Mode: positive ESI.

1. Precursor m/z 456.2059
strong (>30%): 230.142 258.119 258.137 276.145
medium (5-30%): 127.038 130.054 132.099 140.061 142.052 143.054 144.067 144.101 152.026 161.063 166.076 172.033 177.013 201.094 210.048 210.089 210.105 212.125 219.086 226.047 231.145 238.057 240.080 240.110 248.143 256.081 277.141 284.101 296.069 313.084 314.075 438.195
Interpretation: The ion is C18H34NO12+. It comes off at 31 s.

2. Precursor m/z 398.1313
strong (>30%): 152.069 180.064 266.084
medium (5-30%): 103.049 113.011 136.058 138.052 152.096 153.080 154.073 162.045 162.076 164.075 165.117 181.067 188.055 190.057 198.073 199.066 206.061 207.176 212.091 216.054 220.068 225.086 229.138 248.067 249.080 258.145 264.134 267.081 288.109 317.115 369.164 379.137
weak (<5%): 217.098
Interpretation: Best ion formula, uncertain: C15H20N5O8+. It comes off at 146 s.
Fragment ions: 267.081 C8H15N2O8+ | 264.134 C13H18N3O3+ | 249.080 C7H13N4O6+ | 225.086 C10H13N2O4+ | 217.098 C12H13N2O2+ | 180.064 C9H10NO3+ | 152.069 C8H10NO2+ | 103.049 C3H7N2O2+
Possible structures for C15H19N5O8 [M+H]+ (probability): CC(C(=O)O)C(Nc1ncnc2c1ncn2C1OC(CO)C(O)C1O)C(=O)O: 15% | COC(=O)CC(Nc1ncnc2c1ncn2C1OC(CO)C(O)C1O)C(=O)O (in silico): 6% | COC(=O)C(CC(=O)O)Nc1ncnc2c1ncn2C1OC(CO)C(O)C1O (in silico): 3% | none of these: 76%

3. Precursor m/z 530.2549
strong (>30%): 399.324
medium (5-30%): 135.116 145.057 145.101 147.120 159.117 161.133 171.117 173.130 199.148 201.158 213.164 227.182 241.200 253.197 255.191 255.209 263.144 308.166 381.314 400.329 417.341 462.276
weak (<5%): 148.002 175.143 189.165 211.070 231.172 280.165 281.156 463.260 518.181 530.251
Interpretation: Fragments with one fitting formula: 145.101 C11H13+, 135.116 C10H15+. No formula scored well. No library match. It comes off at 285 s.

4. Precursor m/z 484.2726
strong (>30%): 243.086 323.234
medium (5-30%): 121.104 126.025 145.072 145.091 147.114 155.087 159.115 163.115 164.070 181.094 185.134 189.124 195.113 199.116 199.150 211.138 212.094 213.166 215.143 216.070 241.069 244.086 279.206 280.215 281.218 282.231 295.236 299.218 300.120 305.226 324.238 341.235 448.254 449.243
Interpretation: [M+H-H2O]+ of C25H43NO7S; probably CC(CC(=O)NCCS(=O)(=O)O)C1CCC2C3C(O)CC4CC(O)CCC4(C)C3CC(O)C12C or a near isomer. It comes off at 203 s.
Fragment ions: 323.234 C23H31O+ | 299.218 C17H31O4+ | 216.070 C9H14NO3S+ | 215.143 C15H19O+ | 213.166 C13H25S+ | 212.094 C7H18NO4S+ | 199.150 C12H23S+ | 185.134 C11H21S+ | 164.070 C9H10NO2+ | 163.115 C8H19OS+ | 159.115 C12H15+ | 155.087 C9H15S+

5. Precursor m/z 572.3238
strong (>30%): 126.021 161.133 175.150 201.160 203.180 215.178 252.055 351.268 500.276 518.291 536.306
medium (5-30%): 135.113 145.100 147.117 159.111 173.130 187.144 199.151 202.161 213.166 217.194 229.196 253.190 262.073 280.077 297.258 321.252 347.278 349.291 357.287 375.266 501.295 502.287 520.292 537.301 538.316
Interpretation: The ion is C29H50NO8S+. Likely class: Steroids and steroid derivatives. It comes off at 299 s.
Fragment ions: 520.292 C25H46NO8S+ (C4H4 lost) | 518.291 C29H44NO5S+ (3 H2O lost) | 351.268 C22H39OS+ | 347.278 C19H39O5+ | 262.073 C10H16NO5S+ | 229.196 C14H29S+ | 217.194 C16H25+ | 215.178 C16H23+ | 213.166 C13H25S+ | 199.151 C12H23S+ | 175.150 C10H23S+ | 173.130 C13H17+ | 161.133 C9H21S+ | 147.117 C11H15+ | 145.100 C11H13+ | 126.021 C2H8NO3S+

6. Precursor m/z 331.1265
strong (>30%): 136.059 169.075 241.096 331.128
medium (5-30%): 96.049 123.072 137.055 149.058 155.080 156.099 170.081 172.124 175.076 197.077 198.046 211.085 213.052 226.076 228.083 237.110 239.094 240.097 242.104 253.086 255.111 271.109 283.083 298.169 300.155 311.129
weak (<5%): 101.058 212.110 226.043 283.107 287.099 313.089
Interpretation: Best ion formula, uncertain: C17H19N2O5+. A better scan would help confirm this. It comes off at 215 s.
Fragment ions: 331.128 precursor | 287.099 C15H15N2O4+ (C2H4O lost) | 283.107 C16H15N2O3+ (CH4O2 lost) | 255.111 C15H15N2O2+ (C2H4O3 lost) | 253.086 C16H13O3+ (CH6N2O2 lost) | 241.096 C14H13N2O2+ (C3H6O3 lost) | 237.110 C13H17O4+ (C4H2N2O lost) | 228.083 C10H14NO5+ | 213.052 C13H9O3+ | 211.085 C13H11N2O+ | 175.076 C11H11O2+ | 169.075 C11H9N2+ | 156.099 C8H14NO2+ | 155.080 C7H11N2O2+ | 149.058 C9H9O2+ | 137.055 C3H9N2O4+ | 136.059 C4H10NO4+ | 101.058 C5H9O2+

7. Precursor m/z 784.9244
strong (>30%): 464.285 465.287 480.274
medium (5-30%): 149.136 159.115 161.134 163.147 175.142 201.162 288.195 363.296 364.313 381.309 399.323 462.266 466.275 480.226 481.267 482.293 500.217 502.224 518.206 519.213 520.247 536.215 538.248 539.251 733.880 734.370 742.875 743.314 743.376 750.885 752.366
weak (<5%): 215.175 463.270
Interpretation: Neutral losses: C3H6 to 742.875. Fragments with one fitting formula: 163.147 C12H19+. No formula scored well. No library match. It comes off at 238 s.

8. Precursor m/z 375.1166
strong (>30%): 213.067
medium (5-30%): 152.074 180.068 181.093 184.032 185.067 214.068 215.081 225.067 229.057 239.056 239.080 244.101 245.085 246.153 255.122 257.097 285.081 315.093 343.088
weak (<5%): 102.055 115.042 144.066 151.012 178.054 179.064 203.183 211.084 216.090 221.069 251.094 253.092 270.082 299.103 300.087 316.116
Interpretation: Neutral losses: CH4O to 343.088, C2H4O2 to 315.093. No formula scored well. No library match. It comes off at 194 s.

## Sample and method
Source given for the study: animalia
Mass spectrometer: maXis
Preparation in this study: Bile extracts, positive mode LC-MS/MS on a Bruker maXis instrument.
Method: positive mode LC-MS/MS, maXis
Material: bile
Study: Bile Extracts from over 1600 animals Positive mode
